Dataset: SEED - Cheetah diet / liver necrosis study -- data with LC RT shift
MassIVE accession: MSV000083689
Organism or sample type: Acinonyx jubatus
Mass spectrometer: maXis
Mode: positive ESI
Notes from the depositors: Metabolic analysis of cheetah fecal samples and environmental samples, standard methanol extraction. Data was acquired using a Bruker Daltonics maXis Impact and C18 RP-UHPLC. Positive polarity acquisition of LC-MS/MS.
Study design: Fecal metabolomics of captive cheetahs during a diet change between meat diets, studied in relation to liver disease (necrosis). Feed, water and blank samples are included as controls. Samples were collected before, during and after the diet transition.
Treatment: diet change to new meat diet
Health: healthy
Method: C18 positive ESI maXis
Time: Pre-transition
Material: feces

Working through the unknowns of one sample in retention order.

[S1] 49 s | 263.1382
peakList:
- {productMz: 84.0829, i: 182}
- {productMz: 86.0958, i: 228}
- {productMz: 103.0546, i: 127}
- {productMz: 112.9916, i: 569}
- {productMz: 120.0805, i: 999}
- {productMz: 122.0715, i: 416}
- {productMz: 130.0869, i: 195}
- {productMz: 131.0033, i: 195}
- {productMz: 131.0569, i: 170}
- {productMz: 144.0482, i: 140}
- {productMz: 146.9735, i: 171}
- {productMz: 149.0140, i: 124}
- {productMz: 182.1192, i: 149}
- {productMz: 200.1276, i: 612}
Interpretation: Tentative composition C12H20N2NaO3+. This ion alone may not settle the call. (p = 0.76).
Assigned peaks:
  m/z 86.0958 C5H12N+
  m/z 103.0546 C8H7+
  m/z 120.0805 C8H10N+
  m/z 130.0869 C6H12NO2+
  m/z 182.1192 C10H16NO2+ (C2H4NNaO lost)

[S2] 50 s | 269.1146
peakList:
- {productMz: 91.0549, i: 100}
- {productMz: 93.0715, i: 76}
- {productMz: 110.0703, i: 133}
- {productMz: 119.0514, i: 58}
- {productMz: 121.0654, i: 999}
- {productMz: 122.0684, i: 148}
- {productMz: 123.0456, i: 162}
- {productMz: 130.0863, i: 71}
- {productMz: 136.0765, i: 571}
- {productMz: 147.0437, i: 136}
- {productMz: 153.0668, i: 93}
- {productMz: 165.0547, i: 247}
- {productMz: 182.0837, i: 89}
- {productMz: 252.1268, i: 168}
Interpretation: Tentatively Ser-Tyr, NC(CO)C(=O)NC(Cc1ccc(O)cc1)C(=O)O or a related isomer (C12H16N2O5, [M+H]+). (p = 0.62).
Assigned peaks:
  m/z 91.0549 C7H7+
  m/z 121.0654 C8H9O+
  m/z 130.0863 C6H12NO2+
  m/z 136.0765 C8H10NO+
  m/z 147.0437 C9H7O2+
  m/z 153.0668 C7H9N2O2+
  m/z 165.0547 C9H9O3+
Possible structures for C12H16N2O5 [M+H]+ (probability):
  0.17 Tyrosyl-Serine, NC(Cc1ccc(O)cc1)C(=O)NC(CO)C(=O)O
  0.16 Ser-Tyr, NC(CO)C(=O)NC(Cc1ccc(O)cc1)C(=O)O
  0.67 not listed

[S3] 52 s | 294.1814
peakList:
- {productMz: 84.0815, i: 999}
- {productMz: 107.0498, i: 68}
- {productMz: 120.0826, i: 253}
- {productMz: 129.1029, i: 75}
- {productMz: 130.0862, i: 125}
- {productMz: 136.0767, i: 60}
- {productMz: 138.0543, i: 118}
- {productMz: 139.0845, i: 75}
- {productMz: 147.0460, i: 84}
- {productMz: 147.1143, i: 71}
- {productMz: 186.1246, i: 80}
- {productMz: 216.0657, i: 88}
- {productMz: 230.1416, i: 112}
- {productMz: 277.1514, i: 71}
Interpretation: Likely formula C15H23N3O3 ([M+H]+, ion C15H24N3O3+). Likely class: Carboxylic acids and derivatives. (p = 0.86).
Assigned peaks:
  m/z 84.0815 C5H10N+
  m/z 107.0498 C7H7O+
  m/z 129.1029 C6H13N2O+
  m/z 130.0862 C6H12NO2+
  m/z 136.0767 C8H10NO+
  m/z 138.0543 C7H8NO2+
  m/z 147.1143 C6H15N2O2+
  m/z 186.1246 C8H16N3O2+
  m/z 230.1416 C14H18N2O+•
Possible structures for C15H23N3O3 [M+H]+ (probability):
  0.29 Lysylphenylalanine, NCCCCC(N)C(=O)NC(Cc1ccccc1)C(=O)O
  0.13 phenylalanyllysine, NCCCCC(NC(=O)C(N)Cc1ccccc1)C(=O)O
  0.58 not listed

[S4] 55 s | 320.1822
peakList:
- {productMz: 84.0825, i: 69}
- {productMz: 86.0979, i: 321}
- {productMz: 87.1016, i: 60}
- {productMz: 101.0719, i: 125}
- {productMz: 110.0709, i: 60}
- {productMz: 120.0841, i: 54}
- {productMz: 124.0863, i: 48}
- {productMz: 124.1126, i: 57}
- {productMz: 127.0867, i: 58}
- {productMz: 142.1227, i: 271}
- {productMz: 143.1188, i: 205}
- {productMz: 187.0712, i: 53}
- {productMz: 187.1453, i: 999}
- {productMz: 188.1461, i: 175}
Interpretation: Likely formula C13H25N3O6 ([M+H]+, ion C13H26N3O6+). Likely class: Polypeptides. (p = 0.95).
Assigned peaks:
  m/z 101.0719 C4H9N2O+
  m/z 110.0709 C5H8N3+
  m/z 124.0863 C6H10N3+
  m/z 124.1126 C8H14N+
  m/z 127.0867 C6H11N2O+
  m/z 142.1227 C8H16NO+
  m/z 143.1188 C7H15N2O+
  m/z 187.0712 C7H11N2O4+
  m/z 187.1453 C9H19N2O2+
Possible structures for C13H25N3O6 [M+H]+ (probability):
  0.06 Thr-Leu-Ser, CC(C)CC(NC(=O)C(N)C(C)O)C(=O)NC(CO)C(=O)O
  0.04 Thr-Ile-Ser, CCC(C)C(NC(=O)C(N)C(C)O)C(=O)NC(CO)C(=O)O
  0.90 not listed

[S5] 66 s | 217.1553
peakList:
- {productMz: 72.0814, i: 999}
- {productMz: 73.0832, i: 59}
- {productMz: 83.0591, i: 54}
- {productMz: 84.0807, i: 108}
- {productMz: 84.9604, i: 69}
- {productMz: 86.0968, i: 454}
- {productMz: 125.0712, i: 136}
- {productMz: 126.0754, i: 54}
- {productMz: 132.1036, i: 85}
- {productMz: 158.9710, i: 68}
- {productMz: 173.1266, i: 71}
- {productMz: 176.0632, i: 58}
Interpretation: Tentative composition C10H21N2O3+. The call may need more than this one scan. (p = 0.78).
Assigned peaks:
  m/z 72.0814 C4H10N+
  m/z 84.0807 C5H10N+
  m/z 86.0968 C5H12N+

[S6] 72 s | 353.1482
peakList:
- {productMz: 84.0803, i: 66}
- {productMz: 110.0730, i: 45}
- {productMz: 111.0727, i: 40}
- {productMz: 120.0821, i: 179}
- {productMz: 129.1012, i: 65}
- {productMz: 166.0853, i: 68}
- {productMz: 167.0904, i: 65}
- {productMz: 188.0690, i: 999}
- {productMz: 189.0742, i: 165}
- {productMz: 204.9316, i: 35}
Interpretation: Tentative composition C18H22N2NaO4+. (p = 0.81).
Assigned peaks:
  m/z 84.0803 C5H10N+
  m/z 120.0821 C8H10N+
  m/z 166.0853 C7H13NNaO2+
  m/z 188.0690 C9H11NNaO2+

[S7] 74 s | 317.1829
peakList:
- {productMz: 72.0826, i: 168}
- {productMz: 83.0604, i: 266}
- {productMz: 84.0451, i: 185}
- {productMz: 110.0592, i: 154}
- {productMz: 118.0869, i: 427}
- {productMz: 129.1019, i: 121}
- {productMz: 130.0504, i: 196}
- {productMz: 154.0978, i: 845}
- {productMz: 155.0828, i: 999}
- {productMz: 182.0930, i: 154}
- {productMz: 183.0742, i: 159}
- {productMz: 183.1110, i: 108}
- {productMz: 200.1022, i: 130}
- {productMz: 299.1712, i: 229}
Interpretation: Tentatively Gln-Ala-Val, CC(NC(=O)C(N)CCC(N)=O)C(=O)NC(C(=O)O)C(C)C or a related isomer (C13H24N4O5, [M+H]+). (p = 0.53).
Assigned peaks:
  m/z 83.0604 C4H7N2+
  m/z 84.0451 C4H6NO+
  m/z 110.0592 C4H6N4+•
  m/z 118.0869 C5H12NO2+
  m/z 129.1019 C6H13N2O+
  m/z 130.0504 C5H8NO3+
  m/z 154.0978 C7H12N3O+
  m/z 155.0828 C7H11N2O2+
  m/z 182.0930 C8H12N3O2+
  m/z 299.1712 C13H23N4O4+ (H2O lost)
Possible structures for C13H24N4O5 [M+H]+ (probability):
  0.53 Gln-Ala-Val, CC(NC(=O)C(N)CCC(N)=O)C(=O)NC(C(=O)O)C(C)C
  0.47 not listed

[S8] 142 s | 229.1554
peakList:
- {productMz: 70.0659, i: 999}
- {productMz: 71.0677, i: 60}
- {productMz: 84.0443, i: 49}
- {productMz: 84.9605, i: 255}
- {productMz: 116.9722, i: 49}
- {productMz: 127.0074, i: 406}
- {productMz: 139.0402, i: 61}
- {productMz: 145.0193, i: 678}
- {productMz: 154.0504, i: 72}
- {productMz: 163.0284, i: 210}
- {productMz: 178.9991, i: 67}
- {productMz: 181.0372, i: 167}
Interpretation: Composition C11H21N2O3+; not identified further. This scan alone may not settle the call. Much of the strong signal is not assigned to this ion.
